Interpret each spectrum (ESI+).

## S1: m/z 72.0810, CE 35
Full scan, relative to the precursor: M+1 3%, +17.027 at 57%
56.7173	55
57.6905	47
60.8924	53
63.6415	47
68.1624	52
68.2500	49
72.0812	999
Ion formula C4H10N+; adduct and structure open. This scan alone may not settle the call. RT = 467 s

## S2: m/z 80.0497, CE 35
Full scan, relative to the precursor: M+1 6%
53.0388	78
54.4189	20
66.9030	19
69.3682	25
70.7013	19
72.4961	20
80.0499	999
Ion formula C5H6N+; adduct and structure open. This scan alone may not settle the call. RT = 467 s

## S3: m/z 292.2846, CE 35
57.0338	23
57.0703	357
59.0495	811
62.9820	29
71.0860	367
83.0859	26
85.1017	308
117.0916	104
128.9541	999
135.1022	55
C16H38NO3+; most likely C16H34O3 as [M+NH4]+. No structure assigned. Confidence 0.85. The spectrum may be mixed. RT = 466 s.
Annotated peaks: m/z 135.1022 C6H15O3+; m/z 117.0916 C6H13O2+; m/z 85.1017 C6H13+; m/z 71.0860 C5H11+; m/z 59.0495 C3H7O+; m/z 57.0703 C4H9+
Ranked candidates for C16H34O3 [M+NH4]+: 1-(1-decoxypropan-2-yloxy)propan-2-ol, CCCCCCCCCCOCC(C)OCC(C)O (11%); none of these (89%)

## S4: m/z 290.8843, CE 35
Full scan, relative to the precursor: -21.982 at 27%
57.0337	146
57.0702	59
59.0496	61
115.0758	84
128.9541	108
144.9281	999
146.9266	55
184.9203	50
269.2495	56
Likely inorganic or metal-containing ion. This scan alone may not settle the call. Confidence 0.78. RT = 469 s

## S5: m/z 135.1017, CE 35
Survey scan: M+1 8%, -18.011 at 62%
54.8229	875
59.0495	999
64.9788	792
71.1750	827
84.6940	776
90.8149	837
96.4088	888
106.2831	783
Ion formula C6H15O3+; adduct and structure open. This scan alone may not settle the call. Some main peaks are unassigned, so the spectrum may be mixed. RT = 467 s

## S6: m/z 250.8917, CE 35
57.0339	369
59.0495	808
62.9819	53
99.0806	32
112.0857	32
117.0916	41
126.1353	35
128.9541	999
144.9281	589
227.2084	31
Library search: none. No confident formula. The spectrum may be mixed. RT = 468 s

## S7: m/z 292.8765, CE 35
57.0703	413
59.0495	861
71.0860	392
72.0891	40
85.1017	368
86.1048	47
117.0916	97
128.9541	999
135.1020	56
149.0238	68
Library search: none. No confident formula. The spectrum may be mixed. RT = 467 s

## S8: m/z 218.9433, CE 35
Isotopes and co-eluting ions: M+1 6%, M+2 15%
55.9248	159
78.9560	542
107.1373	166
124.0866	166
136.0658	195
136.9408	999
Likely inorganic or metal-containing ion. Confidence 0.65. RT = 467 s

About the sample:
Organism: Vibrio cholerae
Acquired on: Thermo Fusion Orbitrap
Study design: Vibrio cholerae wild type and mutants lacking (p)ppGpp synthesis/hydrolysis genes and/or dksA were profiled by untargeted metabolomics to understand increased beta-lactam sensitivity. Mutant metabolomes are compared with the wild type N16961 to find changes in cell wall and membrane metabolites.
Method: hilic pos
Strain: N16961 background
Material: bacterial cells
This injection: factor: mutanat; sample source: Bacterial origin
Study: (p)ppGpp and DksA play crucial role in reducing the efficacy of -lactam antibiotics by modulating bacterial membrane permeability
